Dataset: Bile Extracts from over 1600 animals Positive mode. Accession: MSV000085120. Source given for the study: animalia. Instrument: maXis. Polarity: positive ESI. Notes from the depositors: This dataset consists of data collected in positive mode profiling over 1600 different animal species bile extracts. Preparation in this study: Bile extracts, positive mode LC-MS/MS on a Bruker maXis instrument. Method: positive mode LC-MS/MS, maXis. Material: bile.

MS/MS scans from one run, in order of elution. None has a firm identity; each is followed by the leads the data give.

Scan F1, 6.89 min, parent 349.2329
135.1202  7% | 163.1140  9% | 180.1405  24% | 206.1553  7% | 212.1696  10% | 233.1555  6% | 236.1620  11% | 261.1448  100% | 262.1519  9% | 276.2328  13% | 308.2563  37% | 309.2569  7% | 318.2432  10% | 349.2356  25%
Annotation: C19H34NaO4+; most likely C19H34O4 as [M+Na]+. No structure assigned.
Fragment ions: m/z 349.2356 precursor | m/z 261.1448 C14H22NaO3+ (C5H12O lost)

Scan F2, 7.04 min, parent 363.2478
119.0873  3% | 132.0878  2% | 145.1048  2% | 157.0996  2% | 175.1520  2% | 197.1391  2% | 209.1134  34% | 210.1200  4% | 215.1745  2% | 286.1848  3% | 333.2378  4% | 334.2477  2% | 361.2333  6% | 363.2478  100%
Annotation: Ion formula probably C20H36NaO4+. A better scan would help confirm this.
Fragment ions: m/z 363.2478 precursor | m/z 333.2378 C19H34NaO3+ (CH2O lost) | m/z 209.1134 C10H18NaO3+

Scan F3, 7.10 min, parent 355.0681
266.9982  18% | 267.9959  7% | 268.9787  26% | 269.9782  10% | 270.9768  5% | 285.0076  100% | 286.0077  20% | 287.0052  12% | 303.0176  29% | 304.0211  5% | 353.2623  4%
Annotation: Likely siloxane background ion.

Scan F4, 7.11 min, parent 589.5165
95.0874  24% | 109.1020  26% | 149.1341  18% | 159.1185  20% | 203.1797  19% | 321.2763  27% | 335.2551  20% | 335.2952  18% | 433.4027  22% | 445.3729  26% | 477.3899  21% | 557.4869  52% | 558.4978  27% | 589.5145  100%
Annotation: Ion formula probably C38H69O4+.
Fragment ions: m/z 589.5145 precursor | m/z 557.4869 C37H65O3+ (CH4O lost) | m/z 477.3899 C30H53O4+ | m/z 433.4027 C29H53O2+ | m/z 335.2952 C22H39O2+ | m/z 335.2551 C21H35O3+ | m/z 321.2763 C21H37O2+ | m/z 203.1797 C15H23+ | m/z 109.1020 C8H13+

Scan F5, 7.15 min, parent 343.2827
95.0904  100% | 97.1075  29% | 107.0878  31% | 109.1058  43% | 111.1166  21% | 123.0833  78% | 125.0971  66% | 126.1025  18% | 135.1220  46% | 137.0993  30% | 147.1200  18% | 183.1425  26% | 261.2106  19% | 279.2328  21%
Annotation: Ion formula C20H39O4+; adduct and structure open. A better scan would help confirm this. Much of the strong signal is not assigned to this ion.

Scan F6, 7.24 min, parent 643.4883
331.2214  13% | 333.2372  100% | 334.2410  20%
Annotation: Tentatively the lipid FA 18:2;O methyl ester (C19H34O3, [2M+Na]+). This ion alone may not settle the call.
Fragment ions: m/z 333.2372 C19H34NaO3+ | m/z 331.2214 C19H32NaO3+

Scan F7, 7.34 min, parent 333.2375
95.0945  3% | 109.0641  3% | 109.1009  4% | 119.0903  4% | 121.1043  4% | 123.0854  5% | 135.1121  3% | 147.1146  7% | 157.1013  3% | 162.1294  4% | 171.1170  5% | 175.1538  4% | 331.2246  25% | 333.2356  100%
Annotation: Small ions: 171.1170 C13H15+, 157.1013 C12H13+. No confident formula. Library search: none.

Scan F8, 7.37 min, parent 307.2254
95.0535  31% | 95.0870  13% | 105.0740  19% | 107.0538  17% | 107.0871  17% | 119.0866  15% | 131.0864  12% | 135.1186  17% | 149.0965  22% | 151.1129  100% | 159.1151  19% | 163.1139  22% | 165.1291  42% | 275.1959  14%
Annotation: Small ions: 151.1129 C10H15O+, 95.0870 C7H11+. No confident formula. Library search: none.

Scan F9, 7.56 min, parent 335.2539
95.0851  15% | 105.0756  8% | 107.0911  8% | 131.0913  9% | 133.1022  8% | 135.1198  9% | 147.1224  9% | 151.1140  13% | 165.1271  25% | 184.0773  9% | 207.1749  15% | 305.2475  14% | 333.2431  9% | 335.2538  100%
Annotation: Formula candidates: C21H35O3+ (40% of fragment height). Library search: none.

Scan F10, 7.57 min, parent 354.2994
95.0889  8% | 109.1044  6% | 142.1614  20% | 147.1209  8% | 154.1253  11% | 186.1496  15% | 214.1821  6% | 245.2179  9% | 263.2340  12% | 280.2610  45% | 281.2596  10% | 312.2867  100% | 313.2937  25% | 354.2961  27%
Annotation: C21H40NO3+; most likely C21H39NO3 as [M+H]+. No structure assigned.
Fragment ions: m/z 354.2961 precursor | m/z 312.2867 C19H38NO2+ (C2H2O lost) | m/z 280.2610 C18H34NO+ (C3H6O2 lost) | m/z 263.2340 C18H31O+ (C3H9NO2 lost) | m/z 214.1821 C12H24NO2+ | m/z 186.1496 C10H20NO2+

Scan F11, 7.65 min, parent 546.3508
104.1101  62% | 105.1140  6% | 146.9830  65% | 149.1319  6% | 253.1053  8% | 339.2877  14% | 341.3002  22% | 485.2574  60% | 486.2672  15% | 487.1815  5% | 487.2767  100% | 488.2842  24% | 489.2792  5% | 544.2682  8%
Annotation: Tentatively the lipid LPC 18:0 (C26H54NO7P, [M+Na]+).
Fragment ions: m/z 487.2767 C23H45NaO7P+ (C3H9N lost) | m/z 149.1319 C11H17+

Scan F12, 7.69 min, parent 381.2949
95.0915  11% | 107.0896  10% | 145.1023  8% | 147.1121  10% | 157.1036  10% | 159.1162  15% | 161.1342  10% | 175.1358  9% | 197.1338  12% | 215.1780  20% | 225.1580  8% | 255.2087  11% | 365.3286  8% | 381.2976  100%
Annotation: Ion formula C21H42NaO4+; adduct and structure open. This ion alone may not settle the call.

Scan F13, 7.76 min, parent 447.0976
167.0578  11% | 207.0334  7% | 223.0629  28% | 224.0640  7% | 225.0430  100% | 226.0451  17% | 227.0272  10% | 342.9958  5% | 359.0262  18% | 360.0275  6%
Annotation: Likely siloxane background ion.

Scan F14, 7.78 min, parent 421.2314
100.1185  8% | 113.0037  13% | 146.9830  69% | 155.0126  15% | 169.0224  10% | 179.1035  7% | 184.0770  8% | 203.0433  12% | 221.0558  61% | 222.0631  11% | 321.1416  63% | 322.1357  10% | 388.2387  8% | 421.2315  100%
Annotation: [M+Na]+ of C18H39O7P; best candidate, uncertain: Tri(butoxyethyl)phosphate, CCCCOCCOP(=O)(OCCOCCCC)OCCOCCCC.
Fragment ions: m/z 421.2315 precursor | m/z 321.1416 C12H27NaO6P+ | m/z 203.0433 C6H13NaO4P+
Candidates for C18H39O7P [M+Na]+, with the chance of each: 0.59 Tri(butoxyethyl)phosphate, CCCCOCCOP(=O)(OCCOCCCC)OCCOCCCC | 0.41 not listed

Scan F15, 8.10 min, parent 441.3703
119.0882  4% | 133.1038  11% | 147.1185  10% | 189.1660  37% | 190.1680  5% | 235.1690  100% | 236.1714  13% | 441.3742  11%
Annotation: Ion formula C30H49O2+; adduct and structure open. A better scan would help confirm this.
Fragment ions: m/z 441.3742 precursor | m/z 235.1690 C15H23O2+
Candidates for C30H48O2 [M+H]+, with the chance of each: 0.18 11-oxo-alpha-amyrin, CC1CCC2(C)CCC3(C)C(=CC(=O)C4C5(C)CCC(O)C(C)(C)C5CCC43C)C2C1C | 0.82 not listed

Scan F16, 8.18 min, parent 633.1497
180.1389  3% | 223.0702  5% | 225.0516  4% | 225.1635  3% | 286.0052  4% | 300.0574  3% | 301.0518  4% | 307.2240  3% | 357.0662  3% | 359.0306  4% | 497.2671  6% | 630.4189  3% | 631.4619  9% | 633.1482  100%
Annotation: Likely siloxane background ion. A better scan would help confirm this.

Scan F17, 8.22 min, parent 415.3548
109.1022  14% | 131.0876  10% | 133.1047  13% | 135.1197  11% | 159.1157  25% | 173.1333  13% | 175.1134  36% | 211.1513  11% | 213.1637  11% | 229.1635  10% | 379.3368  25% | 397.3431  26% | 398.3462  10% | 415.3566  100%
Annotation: C28H47O2+; most likely C28H46O2 as [M+H]+. No structure assigned. Likely class: Steroids and steroid derivatives.
Fragment ions: m/z 415.3566 precursor | m/z 397.3431 C28H45O+ (H2O lost) | m/z 379.3368 C28H43+ (2 H2O lost) | m/z 213.1637 C16H21+ | m/z 173.1333 C13H17+ | m/z 159.1157 C12H15+ | m/z 109.1022 C8H13+
Candidates for C28H46O2 [M+H]+, with the chance of each: 0.17 CC(C)C(C)CCC(C)C1CCC2C3C(C=O)=C4CC(O)CCC4(C)C3CCC12C | 0.12 7-Ketocampesterol, CC(C)C(C)CCC(C)C1CCC2C3C(=O)C=C4CC(O)CCC4(C)C3CCC12C | 0.03 CCC(CCCC1CCC2C3C(=O)C=C4CC(O)CCC4(C)C3CCC12C)C(C)C | 0.68 not listed

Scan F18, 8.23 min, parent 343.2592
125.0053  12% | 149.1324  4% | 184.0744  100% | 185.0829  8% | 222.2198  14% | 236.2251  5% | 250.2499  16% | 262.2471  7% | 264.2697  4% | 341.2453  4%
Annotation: Formula candidates: C18H35N2O4+ (67% of fragment height). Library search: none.

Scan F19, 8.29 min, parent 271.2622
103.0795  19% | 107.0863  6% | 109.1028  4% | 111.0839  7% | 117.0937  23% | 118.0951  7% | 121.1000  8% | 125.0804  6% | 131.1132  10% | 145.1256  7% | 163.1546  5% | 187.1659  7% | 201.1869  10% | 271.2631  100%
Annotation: Ion formula probably C17H35O2+.

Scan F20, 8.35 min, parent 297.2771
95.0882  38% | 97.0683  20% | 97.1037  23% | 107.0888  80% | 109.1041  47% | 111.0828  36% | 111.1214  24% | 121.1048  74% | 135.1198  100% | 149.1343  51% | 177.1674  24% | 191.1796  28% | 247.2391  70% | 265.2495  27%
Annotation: Ion formula C19H37O2+; adduct and structure open. A better scan would help confirm this. Much of the strong signal is not assigned to this ion.

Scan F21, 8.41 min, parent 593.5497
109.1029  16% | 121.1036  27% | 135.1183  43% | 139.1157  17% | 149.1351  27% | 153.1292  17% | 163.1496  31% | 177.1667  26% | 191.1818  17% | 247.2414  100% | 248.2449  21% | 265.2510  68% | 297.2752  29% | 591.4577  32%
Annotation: Ion formula probably C38H73O4+. A better scan would help confirm this.

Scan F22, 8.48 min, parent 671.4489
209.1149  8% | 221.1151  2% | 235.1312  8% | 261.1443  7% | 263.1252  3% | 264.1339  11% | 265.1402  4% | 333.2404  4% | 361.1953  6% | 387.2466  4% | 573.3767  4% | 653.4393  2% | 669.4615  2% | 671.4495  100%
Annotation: Mass differences fit H2O to 653.4393. Formula candidates: C32H69N2O8P2+ (96% of fragment height). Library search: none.

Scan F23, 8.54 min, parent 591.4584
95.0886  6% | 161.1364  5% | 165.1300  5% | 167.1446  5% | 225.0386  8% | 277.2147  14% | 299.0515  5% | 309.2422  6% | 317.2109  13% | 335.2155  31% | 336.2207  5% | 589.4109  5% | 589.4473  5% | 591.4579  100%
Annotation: Ion formula probably C36H63O6+.

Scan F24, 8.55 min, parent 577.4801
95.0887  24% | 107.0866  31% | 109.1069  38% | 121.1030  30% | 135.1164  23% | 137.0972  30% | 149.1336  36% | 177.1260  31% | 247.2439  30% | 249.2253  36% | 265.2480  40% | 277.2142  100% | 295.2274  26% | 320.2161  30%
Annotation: Ion formula probably C36H65O5+.
Fragment ions: m/z 295.2274 C18H31O3+ | m/z 277.2142 C18H29O2+ | m/z 247.2439 C18H31+ | m/z 177.1260 C12H17O+ | m/z 149.1336 C11H17+ | m/z 137.0972 C9H13O+ | m/z 135.1164 C10H15+ | m/z 107.0866 C8H11+

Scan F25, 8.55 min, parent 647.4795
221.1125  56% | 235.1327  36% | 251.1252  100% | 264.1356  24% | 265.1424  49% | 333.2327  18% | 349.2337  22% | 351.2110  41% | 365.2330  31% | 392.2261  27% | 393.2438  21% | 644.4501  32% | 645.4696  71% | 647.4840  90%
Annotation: C37H68NaO7+; most likely C37H68O7 as [M+Na]+. No structure assigned. A better scan would help confirm this.
Fragment ions: m/z 647.4840 precursor | m/z 235.1327 C14H19O3+ | m/z 221.1125 C11H18NaO3+

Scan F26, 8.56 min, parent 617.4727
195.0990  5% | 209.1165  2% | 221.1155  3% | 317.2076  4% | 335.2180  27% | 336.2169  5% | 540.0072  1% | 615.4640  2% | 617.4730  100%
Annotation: Ion formula probably C36H66NaO6+.
Fragment ions: m/z 617.4730 precursor | m/z 195.0990 C9H16NaO3+

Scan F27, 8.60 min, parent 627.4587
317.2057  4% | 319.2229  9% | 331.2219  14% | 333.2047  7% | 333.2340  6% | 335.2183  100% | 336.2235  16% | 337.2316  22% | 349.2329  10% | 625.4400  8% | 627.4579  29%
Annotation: Ion formula probably C39H63O6+. A better scan would help confirm this.
Fragment ions: m/z 627.4579 precursor | m/z 335.2183 C20H31O4+ | m/z 333.2047 C20H29O4+ | m/z 319.2229 C20H31O3+
Candidates for C39H62O6 [M+H]+, with the chance of each: 0.07 CC(C)CCCC(C)C1CCC2C3C(=O)C=C4CC(OC(=O)CCCCCCCC(=O)CCC(=O)O)CCC4(C)C3CCC12C | 0.03 CC(C)CCCC(C)C1CCC2C3C(=O)CC4=CC(OC(=O)CCCCCCCC(=O)CCC(=O)O)CCC4(C)C3CCC12C | 0.90 not listed

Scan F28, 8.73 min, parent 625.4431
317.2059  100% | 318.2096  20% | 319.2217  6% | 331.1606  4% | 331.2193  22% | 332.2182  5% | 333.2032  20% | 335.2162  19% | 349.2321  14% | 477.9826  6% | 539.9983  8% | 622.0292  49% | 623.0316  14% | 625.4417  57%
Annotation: Ion formula probably C39H61O6+. The call may need more than this one scan. Much of the strong signal is not assigned to this ion.

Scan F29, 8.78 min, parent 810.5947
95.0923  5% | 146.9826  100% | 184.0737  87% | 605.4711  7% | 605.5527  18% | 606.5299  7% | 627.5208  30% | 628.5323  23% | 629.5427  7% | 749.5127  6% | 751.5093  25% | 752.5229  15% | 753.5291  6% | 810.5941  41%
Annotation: C46H85NO8P+; most likely C46H84NO8P as [M+H]+. No structure assigned.
Fragment ions: m/z 810.5941 precursor | m/z 752.5229 C42H75NO8P+ (C4H10 lost) | m/z 628.5323 C40H70NO4+ | m/z 605.5527 C39H73O4+ | m/z 146.9826 C4H4O4P+
